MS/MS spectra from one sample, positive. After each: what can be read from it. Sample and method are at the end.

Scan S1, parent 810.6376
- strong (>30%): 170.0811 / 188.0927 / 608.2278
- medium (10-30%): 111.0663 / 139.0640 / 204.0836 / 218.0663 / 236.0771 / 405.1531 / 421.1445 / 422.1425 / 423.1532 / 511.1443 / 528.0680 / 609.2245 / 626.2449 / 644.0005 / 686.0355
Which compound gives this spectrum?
Ion formula probably C47H89NO7P+. RT = 2.8 min

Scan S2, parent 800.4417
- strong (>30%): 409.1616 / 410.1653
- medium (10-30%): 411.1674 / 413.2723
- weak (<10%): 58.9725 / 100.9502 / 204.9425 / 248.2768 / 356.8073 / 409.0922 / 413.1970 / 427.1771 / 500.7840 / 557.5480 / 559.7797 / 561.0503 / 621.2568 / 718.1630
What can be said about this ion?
Ion formula probably C40H66NO15+. Estimated probability 0.58. RT = 5.7 min.
Peaks: 409.0922 C22H17O8+; 413.1970 C24H29O6+; 427.1771 C24H27O7+

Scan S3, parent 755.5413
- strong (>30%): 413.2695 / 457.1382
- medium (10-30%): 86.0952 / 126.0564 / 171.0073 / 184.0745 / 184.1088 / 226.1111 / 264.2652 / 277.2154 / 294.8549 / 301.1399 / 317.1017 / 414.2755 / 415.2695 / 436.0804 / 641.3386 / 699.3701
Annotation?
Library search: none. No confident formula. Low-mass fragments fit 126.0564 C6H8NO2+, 86.0952 C5H12N+. RT = 8.2 min

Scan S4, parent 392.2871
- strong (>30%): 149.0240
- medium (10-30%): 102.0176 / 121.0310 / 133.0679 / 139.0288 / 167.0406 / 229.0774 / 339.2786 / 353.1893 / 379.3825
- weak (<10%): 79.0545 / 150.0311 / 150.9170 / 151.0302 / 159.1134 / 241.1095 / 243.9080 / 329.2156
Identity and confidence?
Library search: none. No confident formula. Low-mass fragments fit 102.0176 C3H4NO3+, 79.0545 C6H7+. RT = 5.7 min

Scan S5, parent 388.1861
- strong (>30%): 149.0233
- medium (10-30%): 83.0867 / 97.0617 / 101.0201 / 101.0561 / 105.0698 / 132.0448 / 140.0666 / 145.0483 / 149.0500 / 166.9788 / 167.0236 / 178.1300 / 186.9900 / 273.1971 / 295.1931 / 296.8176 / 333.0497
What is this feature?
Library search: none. No confident formula. Low-mass fragments fit 105.0698 C8H9+, 83.0867 C6H11+. RT = 5.7 min

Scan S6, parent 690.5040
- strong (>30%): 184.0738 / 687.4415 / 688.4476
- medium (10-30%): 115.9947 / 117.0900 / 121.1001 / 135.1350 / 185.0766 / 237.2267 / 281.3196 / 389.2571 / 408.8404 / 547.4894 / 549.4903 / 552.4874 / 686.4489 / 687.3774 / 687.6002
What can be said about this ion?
Ion formula probably C37H73NO8P+. Some main peaks are unassigned, so the spectrum may be mixed. RT = 9.1 min

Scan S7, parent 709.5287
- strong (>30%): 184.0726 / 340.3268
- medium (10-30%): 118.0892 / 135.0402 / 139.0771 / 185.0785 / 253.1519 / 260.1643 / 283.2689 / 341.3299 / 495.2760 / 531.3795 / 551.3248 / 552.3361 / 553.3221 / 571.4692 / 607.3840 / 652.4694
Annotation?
Ion formula probably C40H74N2O6P+. RT = 9.3 min

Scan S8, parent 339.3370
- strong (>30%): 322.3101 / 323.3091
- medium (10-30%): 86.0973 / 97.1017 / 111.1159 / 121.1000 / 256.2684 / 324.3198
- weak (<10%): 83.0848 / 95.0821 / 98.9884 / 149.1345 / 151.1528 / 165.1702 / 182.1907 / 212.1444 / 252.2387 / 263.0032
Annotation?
Likely the lipid FA 17:1 amide of putrescine (C21H42N2O, [M+H]+). Estimated probability 0.75. RT = 6.9 min.
Peaks: 83.0848 C6H11+; 86.0973 C5H12N+; 97.1017 C7H13+; 111.1159 C8H15+; 121.1000 C9H13+; 182.1907 C12H24N+; 322.3101 C21H40NO+ (NH3 lost)

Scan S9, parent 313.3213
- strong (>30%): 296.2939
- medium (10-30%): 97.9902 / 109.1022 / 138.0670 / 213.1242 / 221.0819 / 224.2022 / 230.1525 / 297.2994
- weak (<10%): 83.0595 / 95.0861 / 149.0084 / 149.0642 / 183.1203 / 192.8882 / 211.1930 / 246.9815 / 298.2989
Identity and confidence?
C19H41N2O+; most likely C19H40N2O as [M+H]+. No structure assigned. Estimated probability 0.89. RT = 6.7 min.
Possible structures for C19H40N2O [M+H]+ (probability): N-(3-aminopropyl)hexadecanamide, CCCCCCCCCCCCCCCC(=O)NCCCN: 10%; not listed: 90%
Peaks: 83.0595 C4H7N2+; 95.0861 C7H11+; 109.1022 C8H13+; 296.2939 C19H38NO+ (NH3 lost)

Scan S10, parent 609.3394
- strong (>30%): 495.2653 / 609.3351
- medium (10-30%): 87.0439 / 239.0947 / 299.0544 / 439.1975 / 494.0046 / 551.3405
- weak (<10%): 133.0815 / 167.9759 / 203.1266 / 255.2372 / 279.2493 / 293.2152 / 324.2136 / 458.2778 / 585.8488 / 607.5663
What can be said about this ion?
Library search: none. No confident formula. Low-mass fragments fit 87.0439 C4H7O2+. RT = 11.6 min

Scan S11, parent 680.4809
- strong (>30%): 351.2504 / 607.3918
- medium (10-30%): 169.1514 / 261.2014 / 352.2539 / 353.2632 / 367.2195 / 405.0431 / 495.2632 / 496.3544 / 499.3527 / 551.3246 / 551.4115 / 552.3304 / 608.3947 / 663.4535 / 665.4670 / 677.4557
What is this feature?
Ion formula probably C42H67NO4P+. RT = 7.8 min

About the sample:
Species named by the depositors: Homo sapiens
Instrument: maXis
Preparation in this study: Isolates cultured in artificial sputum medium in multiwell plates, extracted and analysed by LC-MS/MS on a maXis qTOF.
Medium: artificial sputum medium
Material: culture
Data set: CF Strains ASM Media
